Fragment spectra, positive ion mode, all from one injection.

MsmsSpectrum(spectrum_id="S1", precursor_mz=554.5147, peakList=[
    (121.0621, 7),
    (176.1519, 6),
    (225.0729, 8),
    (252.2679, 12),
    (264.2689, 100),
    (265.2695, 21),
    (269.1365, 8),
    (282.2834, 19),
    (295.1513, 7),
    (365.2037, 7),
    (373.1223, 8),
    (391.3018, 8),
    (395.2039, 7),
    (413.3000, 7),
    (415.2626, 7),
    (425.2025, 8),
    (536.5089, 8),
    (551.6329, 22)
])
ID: Best ion formula, uncertain: C34H68NO4+. Eluted at 10.7 min.

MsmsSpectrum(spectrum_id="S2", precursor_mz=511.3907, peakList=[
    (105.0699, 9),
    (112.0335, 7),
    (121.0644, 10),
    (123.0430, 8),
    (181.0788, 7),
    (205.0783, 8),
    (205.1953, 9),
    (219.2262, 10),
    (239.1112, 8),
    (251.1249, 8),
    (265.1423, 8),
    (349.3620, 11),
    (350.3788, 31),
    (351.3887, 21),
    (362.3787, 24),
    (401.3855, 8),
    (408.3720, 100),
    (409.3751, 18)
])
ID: Small ions: 121.0644 C8H9O+, 105.0699 C8H9+. No confident formula. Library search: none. Eluted at 10.8 min.

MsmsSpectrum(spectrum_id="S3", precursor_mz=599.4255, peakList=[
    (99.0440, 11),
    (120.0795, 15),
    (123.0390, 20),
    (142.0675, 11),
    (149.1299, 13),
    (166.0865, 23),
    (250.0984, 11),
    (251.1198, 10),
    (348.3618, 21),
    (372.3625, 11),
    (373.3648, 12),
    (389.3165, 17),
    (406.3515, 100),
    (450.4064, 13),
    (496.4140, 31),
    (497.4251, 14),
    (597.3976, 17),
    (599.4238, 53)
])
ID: Small ions: 120.0795 C8H10N+, 99.0440 C5H7O2+. Commonly read as 120.0795 (phenylalanine immonium), though other structures fit. No confident formula. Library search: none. Eluted at 10.9 min.

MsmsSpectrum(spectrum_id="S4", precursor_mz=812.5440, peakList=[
    (148.0893, 9),
    (149.0788, 10),
    (150.1035, 14),
    (151.1285, 9),
    (152.0832, 12),
    (152.1198, 9),
    (153.1028, 9),
    (184.0738, 100),
    (207.9967, 64),
    (337.2708, 14, "C21H37O3+"),
    (339.2892, 14, "C24H37N+•"),
    (605.5425, 12, "C39H73O4+"),
    (627.5286, 18, "C41H71O4+"),
    (685.4481, 8),
    (751.5350, 8),
    (752.5359, 7),
    (753.5294, 10),
    (810.5908, 22)
])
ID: Likely the lipid PS 38:4 (C44H78NO10P, [M+H]+). Eluted at 13.1 min.

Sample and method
Sample origin: Homo sapiens
Mass spectrometer: maXis
Study design: Longitudinal sputum samples from six adults with cystic fibrosis were collected over about a year through stable periods, exacerbations and antibiotic treatment. The study examines how the microbiome and metabolome change over time and across disease states.
Sample: extract: ethyl acetate and methanol; material: sputum; clinical group: cystic fibrosis; method: Bruker maXis Impact II, C18 reversed-phase LC-MS/MS
Data set: Longitudinal CF Sputum Samples
